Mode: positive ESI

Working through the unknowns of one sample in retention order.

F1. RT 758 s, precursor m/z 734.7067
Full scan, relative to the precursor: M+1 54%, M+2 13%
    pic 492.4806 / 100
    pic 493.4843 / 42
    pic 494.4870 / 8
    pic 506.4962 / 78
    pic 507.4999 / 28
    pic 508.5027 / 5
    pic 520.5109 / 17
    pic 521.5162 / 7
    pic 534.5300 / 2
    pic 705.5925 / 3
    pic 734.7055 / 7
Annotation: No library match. Candidate ion formulas, none certain: C47H92NO4+, score 0.81. If C47H92NO4+: peaks explained: 520.5109 C34H66NO2+, 506.4962 C33H64NO2+, 492.4806 C32H62NO2+.

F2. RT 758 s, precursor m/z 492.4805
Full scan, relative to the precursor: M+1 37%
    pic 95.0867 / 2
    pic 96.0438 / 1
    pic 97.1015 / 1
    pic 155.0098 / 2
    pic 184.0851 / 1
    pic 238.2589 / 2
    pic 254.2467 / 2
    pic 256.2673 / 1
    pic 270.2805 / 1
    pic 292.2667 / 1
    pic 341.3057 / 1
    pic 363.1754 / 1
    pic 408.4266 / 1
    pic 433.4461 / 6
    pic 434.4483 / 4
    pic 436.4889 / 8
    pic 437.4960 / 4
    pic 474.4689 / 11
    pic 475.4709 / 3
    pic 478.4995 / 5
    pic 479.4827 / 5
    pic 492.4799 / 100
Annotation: Ion formula probably C32H62NO2+.

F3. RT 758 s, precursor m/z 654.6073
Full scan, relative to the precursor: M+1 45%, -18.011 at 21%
    pic 262.2551 / 28 "C18H32N+"
    pic 263.2386 / 11 "C18H31O+"
    pic 263.2568 / 7
    pic 264.2703 / 9 "C18H34N+"
    pic 280.2657 / 32 "C18H34NO+"
    pic 281.2685 / 7
    pic 282.2801 / 16 "C18H36NO+"
    pic 298.2746 / 12 "C18H36NO2+"
    pic 300.2914 / 8 "C18H38NO2+"
    pic 310.3105 / 5 "C20H40NO+"
    pic 356.3549 / 10 "C22H46NO2+"
    pic 600.5753 / 5 "C40H74NO2+ (3 H2O lost)"
    pic 618.5862 / 28 "C40H76NO3+ (2 H2O lost)"
    pic 619.5900 / 12
    pic 620.6004 / 14
    pic 621.6067 / 6
    pic 636.5974 / 100 "C40H78NO4+ (H2O lost)"
    pic 637.6013 / 52
    pic 638.6109 / 72
    pic 639.6163 / 25
    pic 640.6193 / 7
    pic 654.6057 / 14 "C40H80NO5+ (precursor)"
Annotation: Likely the lipid Cer 40:1;O4 (C40H79NO5, [M+H]+). (p = 0.83)
